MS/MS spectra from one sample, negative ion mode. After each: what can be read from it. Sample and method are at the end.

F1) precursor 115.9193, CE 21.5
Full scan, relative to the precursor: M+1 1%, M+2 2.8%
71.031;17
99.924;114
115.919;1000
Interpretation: Reads as inorganic or metal-containing ion. A better scan would help confirm this. (p = 0.78). Retention time: 38.5 min.

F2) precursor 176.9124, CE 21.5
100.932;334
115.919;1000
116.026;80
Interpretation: Reads as inorganic or metal-containing ion. (p = 0.80). Retention time: 38.6 min.

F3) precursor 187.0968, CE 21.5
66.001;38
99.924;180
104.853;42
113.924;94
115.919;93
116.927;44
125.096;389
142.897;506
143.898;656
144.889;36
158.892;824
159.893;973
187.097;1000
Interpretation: Reads as inorganic or metal-containing ion. A better scan would help confirm this. (p = 0.78). Retention time: 38.6 min.

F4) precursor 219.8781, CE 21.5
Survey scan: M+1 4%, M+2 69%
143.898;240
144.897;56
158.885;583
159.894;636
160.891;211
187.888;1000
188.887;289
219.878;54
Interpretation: Reads as inorganic or metal-containing ion. (p = 0.80). Retention time: 38.6 min.

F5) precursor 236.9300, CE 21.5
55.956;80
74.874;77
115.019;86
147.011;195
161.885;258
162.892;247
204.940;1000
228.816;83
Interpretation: Reads as inorganic or metal-containing ion. (p = 0.80). Retention time: 38.6 min.

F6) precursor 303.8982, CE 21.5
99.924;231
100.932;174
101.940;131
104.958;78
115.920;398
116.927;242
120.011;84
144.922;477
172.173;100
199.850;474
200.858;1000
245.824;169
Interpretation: Reads as inorganic or metal-containing ion. (p = 0.80). Retention time: 38.5 min.

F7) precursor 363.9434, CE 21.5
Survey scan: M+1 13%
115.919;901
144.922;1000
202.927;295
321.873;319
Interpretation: Reads as inorganic or metal-containing ion. (p = 0.65). Retention time: 38.6 min.

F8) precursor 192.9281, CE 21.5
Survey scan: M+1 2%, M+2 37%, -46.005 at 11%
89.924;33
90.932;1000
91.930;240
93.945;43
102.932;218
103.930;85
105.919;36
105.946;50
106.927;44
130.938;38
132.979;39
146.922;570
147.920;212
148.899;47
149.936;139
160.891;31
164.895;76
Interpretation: Reads as inorganic or metal-containing ion. (p = 0.80). Retention time: 38.6 min.

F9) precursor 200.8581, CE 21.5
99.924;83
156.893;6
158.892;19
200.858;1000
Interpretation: Reads as inorganic or metal-containing ion. (p = 0.80). Retention time: 38.5 min.

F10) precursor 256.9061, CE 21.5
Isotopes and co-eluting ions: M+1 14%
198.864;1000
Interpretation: Reads as inorganic or metal-containing ion. A better scan would help confirm this. (p = 0.78). Retention time: 38.5 min.

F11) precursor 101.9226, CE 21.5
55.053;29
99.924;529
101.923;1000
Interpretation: Reads as inorganic or metal-containing ion. A better scan would help confirm this. (p = 0.78) The spectrum may be mixed. Retention time: 38.5 min.

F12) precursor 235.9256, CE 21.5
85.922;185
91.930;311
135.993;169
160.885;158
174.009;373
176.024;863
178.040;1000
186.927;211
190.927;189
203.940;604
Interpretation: Reads as inorganic or metal-containing ion. A better scan would help confirm this. (p = 0.78) The spectrum may be mixed. Retention time: 38.6 min.

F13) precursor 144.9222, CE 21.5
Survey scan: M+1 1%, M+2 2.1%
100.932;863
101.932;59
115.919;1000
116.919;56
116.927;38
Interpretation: Reads as inorganic or metal-containing ion. (p = 0.80). Retention time: 38.5 min.

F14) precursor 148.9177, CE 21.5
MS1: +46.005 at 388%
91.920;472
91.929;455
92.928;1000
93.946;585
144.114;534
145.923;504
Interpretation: Reads as inorganic or metal-containing ion. (p = 0.65). Retention time: 38.5 min.

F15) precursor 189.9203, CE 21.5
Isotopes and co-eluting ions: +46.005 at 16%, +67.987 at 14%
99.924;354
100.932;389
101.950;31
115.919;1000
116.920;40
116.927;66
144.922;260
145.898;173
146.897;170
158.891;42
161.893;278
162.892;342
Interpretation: Reads as inorganic or metal-containing ion. (p = 0.80). Retention time: 38.6 min.

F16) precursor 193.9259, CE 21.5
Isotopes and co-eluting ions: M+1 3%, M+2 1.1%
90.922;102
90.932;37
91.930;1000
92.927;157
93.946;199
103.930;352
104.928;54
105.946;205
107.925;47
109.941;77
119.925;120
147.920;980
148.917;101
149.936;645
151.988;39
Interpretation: Reads as inorganic or metal-containing ion. (p = 0.80). Retention time: 38.6 min.

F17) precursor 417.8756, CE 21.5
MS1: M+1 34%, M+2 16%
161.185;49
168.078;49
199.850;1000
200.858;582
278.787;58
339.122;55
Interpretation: Reads as inorganic or metal-containing ion. (p = 0.65). Retention time: 38.5 min.

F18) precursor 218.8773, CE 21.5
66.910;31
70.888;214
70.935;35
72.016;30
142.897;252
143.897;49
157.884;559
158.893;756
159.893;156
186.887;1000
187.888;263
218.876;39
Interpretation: Reads as inorganic or metal-containing ion. (p = 0.80). Retention time: 38.6 min.

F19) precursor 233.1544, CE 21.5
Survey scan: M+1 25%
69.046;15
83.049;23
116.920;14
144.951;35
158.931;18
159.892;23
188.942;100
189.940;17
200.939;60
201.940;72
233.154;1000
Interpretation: Reads as inorganic or metal-containing ion. (p = 0.80). Retention time: 38.5 min.

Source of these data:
Sample origin: Solanum lycopersicum
Mass spectrometer: Thermo Q Exactive Plus Orbitrap
Sample metadata: extract: isopropanol/chloroform/methanol lipid extraction; material: roots; method: C30 reversed phase, negative mode; treatment: control (no waterlogging); strain: Moneymaker; chromatography: Reversed phase; Thermo Accucore C30 (150 x 2.1mm,2.6um)
Project: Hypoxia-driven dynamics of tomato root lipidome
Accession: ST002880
